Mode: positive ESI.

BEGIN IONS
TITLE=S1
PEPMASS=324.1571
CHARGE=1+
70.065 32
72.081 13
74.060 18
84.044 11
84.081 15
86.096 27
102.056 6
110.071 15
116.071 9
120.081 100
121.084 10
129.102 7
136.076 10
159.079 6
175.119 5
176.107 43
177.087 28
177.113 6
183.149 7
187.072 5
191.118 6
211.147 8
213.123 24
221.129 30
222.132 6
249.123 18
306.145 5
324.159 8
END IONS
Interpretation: [M+H]+ of C15H21N3O5; a weak lead is Phe-Thr-Gly, CC(O)C(NC(=O)C(N)Cc1ccccc1)C(=O)NCC(=O)O or something close to it. It comes off at 38 s.
Peak assignments: 70.065: C4H8N+ | 72.081: C4H10N+ | 74.060: C3H8NO+ | 84.044: C4H6NO+ | 84.081: C5H10N+ | 86.096: C5H12N+ | 110.071: C5H8N3+ | 116.071: C5H10NO2+ | 120.081: C8H10N+ | 129.102: C6H13N2O+ | 136.076: C8H10NO+ | 176.107: C11H14NO+ | 177.087: C6H13N2O4+ | 183.149: C10H19N2O+ | 187.072: C7H11N2O4+ | 191.118: C11H15N2O+ | 213.123: C10H17N2O3+ | 221.129: C12H17N2O2+ | 249.123: C13H17N2O3+ loss of C2H5NO2 | 306.145: C15H20N3O4+ loss of H2O
Candidates for C15H21N3O5 [M+H]+, with the chance of each: 0.51 Phe-Thr-Gly, CC(O)C(NC(=O)C(N)Cc1ccccc1)C(=O)NCC(=O)O | 0.49 something else

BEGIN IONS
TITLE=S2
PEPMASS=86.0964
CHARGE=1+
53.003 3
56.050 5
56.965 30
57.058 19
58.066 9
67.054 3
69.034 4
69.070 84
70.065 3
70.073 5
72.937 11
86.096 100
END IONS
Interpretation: C5H12N+; most likely C5H11N as [M+H]+. No structure assigned. This scan alone may not settle the call. It comes off at 39 s.
Peak assignments: 56.050: C3H6N+ loss of C2H6 | 58.066: C3H8N+ loss of C2H4 | 69.070: C5H9+ loss of NH3 | 86.096: precursor
Candidates for C5H11N [M+H]+, with the chance of each: 0.14 Piperidine, C1CCNCC1 | 0.06 pentan-2-imine, CCCC(C)=N | 0.80 something else

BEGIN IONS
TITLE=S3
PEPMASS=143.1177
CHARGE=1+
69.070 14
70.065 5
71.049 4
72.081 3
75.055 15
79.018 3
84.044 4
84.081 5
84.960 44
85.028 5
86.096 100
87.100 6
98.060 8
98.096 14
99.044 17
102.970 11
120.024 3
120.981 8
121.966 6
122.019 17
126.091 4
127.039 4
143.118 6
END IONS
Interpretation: Best ion formula, uncertain: C7H15N2O+. Possibly formed in the source. It comes off at 39 s.
Peak assignments: 69.070: C5H9+ loss of C2H6N2O | 70.065: C4H8N+ loss of C3H7NO | 71.049: C4H7O+ loss of C3H8N2 | 75.055: C2H7N2O+ loss of C5H8 | 84.081: C5H10N+ loss of C2H5NO | 86.096: C5H12N+ loss of C2H3NO | 98.060: C5H8NO+ loss of C2H7N | 98.096: C6H12N+ loss of CH3NO | 126.091: C7H12NO+ loss of NH3 | 143.118: precursor

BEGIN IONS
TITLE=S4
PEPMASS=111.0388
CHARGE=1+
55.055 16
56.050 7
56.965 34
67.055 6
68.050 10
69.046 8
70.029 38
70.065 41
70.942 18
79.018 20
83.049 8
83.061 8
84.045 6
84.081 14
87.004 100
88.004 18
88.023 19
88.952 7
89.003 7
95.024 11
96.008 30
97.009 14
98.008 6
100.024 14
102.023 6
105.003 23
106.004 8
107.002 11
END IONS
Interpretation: Unassigned. It comes off at 41 s.

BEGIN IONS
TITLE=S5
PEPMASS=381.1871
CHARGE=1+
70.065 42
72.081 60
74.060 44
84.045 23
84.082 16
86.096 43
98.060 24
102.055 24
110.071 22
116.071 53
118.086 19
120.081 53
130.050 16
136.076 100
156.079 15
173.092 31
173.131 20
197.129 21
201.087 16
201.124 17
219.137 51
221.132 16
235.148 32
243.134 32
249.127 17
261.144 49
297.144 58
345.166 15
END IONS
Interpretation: C15H29N2O9+; most likely C15H28N2O9 as [M+H]+. No structure assigned. This scan alone may not settle the call. It comes off at 41 s.
Peak assignments: 70.065: C4H8N+ | 72.081: C4H10N+ | 74.060: C3H8NO+ | 84.045: C4H6NO+ | 84.082: C5H10N+ | 86.096: C5H12N+ | 98.060: C5H8NO+ | 102.055: C4H8NO2+ | 116.071: C5H10NO2+ | 118.086: C5H12NO2+ | 120.081: C8H10N+ | 130.050: C5H8NO3+ | 136.076: C8H10NO+ | 173.092: C7H13N2O3+ | 197.129: C10H17N2O2+ | 201.087: C8H13N2O4+ | 201.124: C9H17N2O3+ | 219.137: C14H19O2+ | 243.134: C11H19N2O4+ | 261.144: C11H21N2O5+ | 297.144: C14H21N2O5+ loss of CH8O4 | 345.166: C15H25N2O7+ loss of 2 H2O

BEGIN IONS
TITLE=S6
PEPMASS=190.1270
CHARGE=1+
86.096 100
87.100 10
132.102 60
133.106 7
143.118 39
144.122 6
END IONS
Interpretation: C8H17N2O3+; most likely C8H16N2O3 as [M+H]+. No structure assigned. Class: Carboxylic acids and derivatives. What was isolated is the M+1 isotope of that ion. It comes off at 42 s.

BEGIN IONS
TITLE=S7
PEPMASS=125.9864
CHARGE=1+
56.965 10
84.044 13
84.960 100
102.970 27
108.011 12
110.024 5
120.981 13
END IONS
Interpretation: Reads as calcium adduct ion (CaC3H4NO2+). It comes off at 44 s.

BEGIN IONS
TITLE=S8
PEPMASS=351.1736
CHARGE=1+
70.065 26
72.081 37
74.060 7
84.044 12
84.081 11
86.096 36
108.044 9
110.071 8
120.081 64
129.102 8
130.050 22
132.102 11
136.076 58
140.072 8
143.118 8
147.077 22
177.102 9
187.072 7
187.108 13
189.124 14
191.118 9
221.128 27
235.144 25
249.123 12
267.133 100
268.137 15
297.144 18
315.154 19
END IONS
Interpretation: C14H27N2O8+; most likely C14H26N2O8 as [M+H]+. No structure assigned. It comes off at 45 s.
Peak assignments: 70.065: C4H8N+ | 72.081: C4H10N+ | 74.060: C3H8NO+ | 84.044: C4H6NO+ | 84.081: C5H10N+ | 86.096: C5H12N+ | 108.044: C6H6NO+ | 120.081: C8H10N+ | 129.102: C6H13N2O+ | 130.050: C5H8NO3+ | 132.102: C6H14NO2+ | 136.076: C8H10NO+ | 143.118: C7H15N2O+ | 147.077: C5H11N2O3+ | 177.102: C10H13N2O+ | 187.072: C7H11N2O4+ | 187.108: C8H15N2O3+ | 189.124: C8H17N2O3+ | 191.118: C11H15N2O+ | 221.128: C12H17N2O2+ | 235.144: C13H19N2O2+ | 249.123: C13H17N2O3+ | 267.133: C13H19N2O4+ loss of CH8O4 | 297.144: C14H21N2O5+ loss of 3 H2O | 315.154: C14H23N2O6+ loss of 2 H2O
Candidates for C14H26N2O8 [M+H]+, with the chance of each: 0.10 CC(C)CC(NC(=O)CNCC(=O)C(O)C(O)C(O)CO)C(=O)O (in silico) | 0.03 CCC(C)C(NC(=O)CNCC(=O)C(O)C(O)C(O)CO)C(=O)O (in silico) | 0.87 something else

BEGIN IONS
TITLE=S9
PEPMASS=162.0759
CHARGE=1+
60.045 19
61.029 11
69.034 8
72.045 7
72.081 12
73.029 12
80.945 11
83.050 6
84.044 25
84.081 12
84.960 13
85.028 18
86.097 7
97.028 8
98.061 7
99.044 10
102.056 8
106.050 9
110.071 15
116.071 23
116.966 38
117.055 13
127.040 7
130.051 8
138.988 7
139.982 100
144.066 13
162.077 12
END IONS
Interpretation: The ion is C6H12NO4+. It comes off at 45 s.

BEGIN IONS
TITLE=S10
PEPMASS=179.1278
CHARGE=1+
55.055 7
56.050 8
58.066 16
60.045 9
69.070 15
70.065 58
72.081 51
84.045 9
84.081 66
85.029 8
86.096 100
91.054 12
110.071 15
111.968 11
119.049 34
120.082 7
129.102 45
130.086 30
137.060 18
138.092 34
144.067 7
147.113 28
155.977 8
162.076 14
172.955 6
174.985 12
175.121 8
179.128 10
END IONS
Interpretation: Small ions: 86.096 C5H12N+, 84.081 C5H10N+, 72.081 C4H10N+, 70.065 C4H8N+, 58.066 C3H8N+, 56.050 C3H6N+. Possible markers: 86.096 (leucine or isoleucine immonium), 84.081 (lysine or pipecolate immonium), 70.065 (proline immonium). It comes off at 45 s.

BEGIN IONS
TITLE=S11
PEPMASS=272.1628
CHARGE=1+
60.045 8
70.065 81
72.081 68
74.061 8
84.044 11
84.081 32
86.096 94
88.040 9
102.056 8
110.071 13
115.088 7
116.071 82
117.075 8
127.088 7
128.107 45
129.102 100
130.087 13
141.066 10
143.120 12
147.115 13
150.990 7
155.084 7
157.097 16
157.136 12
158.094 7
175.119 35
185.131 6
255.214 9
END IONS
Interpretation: Losses from the precursor: C5H7NO3 to 143.120. Small ions: 116.071 C5H10NO2+, 88.040 C3H6NO2+, 86.096 C5H12N+, 84.081 C5H10N+, 84.044 C4H6NO+, 74.061 C3H8NO+, 72.081 C4H10N+, 70.065 C4H8N+, 60.045 C2H6NO+. Possible markers: 86.096 (leucine or isoleucine immonium), 84.081 (lysine or pipecolate immonium), 70.065 (proline immonium). It comes off at 47 s.

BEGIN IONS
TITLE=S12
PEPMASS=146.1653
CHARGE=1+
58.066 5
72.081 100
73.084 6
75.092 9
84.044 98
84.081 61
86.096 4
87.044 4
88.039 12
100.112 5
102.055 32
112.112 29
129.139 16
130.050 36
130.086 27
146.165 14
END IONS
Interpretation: spermidine, NCCCCNCCCN; C7H19N3, [M+H]+. No standard was run. Some main peaks are unassigned, so the spectrum may be mixed. It comes off at 47 s.

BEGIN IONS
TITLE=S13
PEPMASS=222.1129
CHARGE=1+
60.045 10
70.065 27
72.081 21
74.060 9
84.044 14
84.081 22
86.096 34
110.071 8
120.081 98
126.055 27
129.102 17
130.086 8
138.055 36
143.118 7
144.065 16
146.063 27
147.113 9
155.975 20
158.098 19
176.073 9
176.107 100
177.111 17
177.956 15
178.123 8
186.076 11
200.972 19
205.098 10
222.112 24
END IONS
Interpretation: C12H16NO3+; most likely C12H15NO3 as [M+H]+. No structure assigned. It comes off at 48 s.
Peak assignments: 60.045: C2H6NO+ | 70.065: C4H8N+ | 72.081: C4H10N+ | 74.060: C3H8NO+ | 84.044: C4H6NO+ | 84.081: C5H10N+ | 86.096: C5H12N+ | 120.081: C8H10N+ | 126.055: C6H8NO2+ loss of C6H8O | 130.086: C6H12NO2+ loss of C6H4O | 138.055: C7H8NO2+ loss of C5H8O | 144.065: C6H10NO3+ loss of C6H6 | 176.107: C11H14NO+ loss of CH2O2 | 178.123: C11H16NO+ loss of CO2 | 222.112: precursor

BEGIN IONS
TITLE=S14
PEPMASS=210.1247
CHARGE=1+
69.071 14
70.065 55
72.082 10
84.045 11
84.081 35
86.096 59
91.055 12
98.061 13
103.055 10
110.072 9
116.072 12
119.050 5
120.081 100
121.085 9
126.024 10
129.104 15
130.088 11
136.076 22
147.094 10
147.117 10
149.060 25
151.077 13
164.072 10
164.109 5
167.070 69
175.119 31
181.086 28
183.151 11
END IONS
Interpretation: Small ions: 147.117 C11H15+, 120.081 C8H10N+, 103.055 C8H7+, 98.061 C5H8NO+, 91.055 C7H7+, 86.096 C5H12N+, 84.081 C5H10N+, 84.045 C4H6NO+, 72.082 C4H10N+, 70.065 C4H8N+, 69.071 C5H9+. Possible markers: 120.081 (phenylalanine immonium), 86.096 (leucine or isoleucine immonium), 84.081 (lysine or pipecolate immonium). Ranked ion formulas (unconfirmed): C8H21NO3P+ (77% of fragment height). It comes off at 53 s.

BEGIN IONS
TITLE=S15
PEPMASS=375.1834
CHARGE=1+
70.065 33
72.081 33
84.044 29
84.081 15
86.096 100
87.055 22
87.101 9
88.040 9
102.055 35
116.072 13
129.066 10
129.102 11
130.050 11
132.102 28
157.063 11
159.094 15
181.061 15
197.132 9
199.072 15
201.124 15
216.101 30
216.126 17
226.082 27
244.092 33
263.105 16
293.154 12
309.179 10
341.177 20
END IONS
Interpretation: Small ions: 130.050 C5H8NO3+, 102.055 C4H8NO2+, 88.040 C3H6NO2+, 87.055 C3H7N2O+, 86.096 C5H12N+, 84.081 C5H10N+, 84.044 C4H6NO+, 72.081 C4H10N+, 70.065 C4H8N+. Possible markers: 86.096 (leucine or isoleucine immonium), 84.044 (glutamate or glutamine fragment), 70.065 (proline immonium). It comes off at 53 s.

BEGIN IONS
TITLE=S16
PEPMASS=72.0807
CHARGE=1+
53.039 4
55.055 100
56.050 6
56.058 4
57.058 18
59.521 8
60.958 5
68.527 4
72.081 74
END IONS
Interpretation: The ion is C4H10N+. It comes off at 55 s.
Peak assignments: 55.055: C4H7+ loss of NH3 | 56.050: C3H6N+ loss of CH4 | 72.081: precursor

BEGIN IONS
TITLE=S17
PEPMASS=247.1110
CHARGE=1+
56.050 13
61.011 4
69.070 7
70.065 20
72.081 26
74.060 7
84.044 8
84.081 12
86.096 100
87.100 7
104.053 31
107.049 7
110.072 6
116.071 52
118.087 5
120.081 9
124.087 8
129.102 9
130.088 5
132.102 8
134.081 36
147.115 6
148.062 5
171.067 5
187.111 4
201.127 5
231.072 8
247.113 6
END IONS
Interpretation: [M+H]+ of C10H18N2O3S; a weak lead is Methionylproline, CSCCC(N)C(=O)N1CCCC1C(=O)O or something close to it. Class: Carboxylic acids and derivatives. It comes off at 55 s.
Peak assignments: 56.050: C3H6N+ | 69.070: C5H9+ | 70.065: C4H8N+ | 72.081: C4H10N+ | 74.060: C3H8NO+ | 84.044: C4H6NO+ | 84.081: C5H10N+ | 86.096: C5H12N+ | 104.053: C4H10NS+ | 107.049: C7H7O+ | 116.071: C5H10NO2+ | 120.081: C8H10N+ | 129.102: C6H13N2O+ | 132.102: C6H14NO2+ | 134.081: C5H12NO3+ | 247.113: precursor
Candidates for C10H18N2O3S [M+H]+, with the chance of each: 0.69 Methionylproline, CSCCC(N)C(=O)N1CCCC1C(=O)O | 0.31 something else

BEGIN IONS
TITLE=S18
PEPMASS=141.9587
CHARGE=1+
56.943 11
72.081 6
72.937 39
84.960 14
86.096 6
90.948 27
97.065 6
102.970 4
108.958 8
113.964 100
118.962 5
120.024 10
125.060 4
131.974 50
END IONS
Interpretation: Reads as inorganic or metal-containing ion. It comes off at 57 s.

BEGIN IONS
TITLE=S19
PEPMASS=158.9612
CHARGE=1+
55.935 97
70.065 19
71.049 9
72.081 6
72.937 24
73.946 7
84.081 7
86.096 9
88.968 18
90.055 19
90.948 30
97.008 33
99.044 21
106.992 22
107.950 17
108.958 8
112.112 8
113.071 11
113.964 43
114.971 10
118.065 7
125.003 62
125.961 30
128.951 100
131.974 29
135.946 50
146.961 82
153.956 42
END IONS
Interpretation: Reads as inorganic or metal-containing ion. It comes off at 58 s.

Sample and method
Species: Mus musculus
Instrument: Q-Exactive
Preparation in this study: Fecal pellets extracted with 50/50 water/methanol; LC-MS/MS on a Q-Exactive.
Sample: material: feces; cage: 7; treatment: room air control; dose: 6 weeks; setting: On counter; time: collection 13; extract: 50/50 water/methanol; latitude and longitude as deposited: 32.84 N, 117.26 W; medium: high-fat diet; genotype: LDLR knockout
Study: Mouse Fecal Metabolites
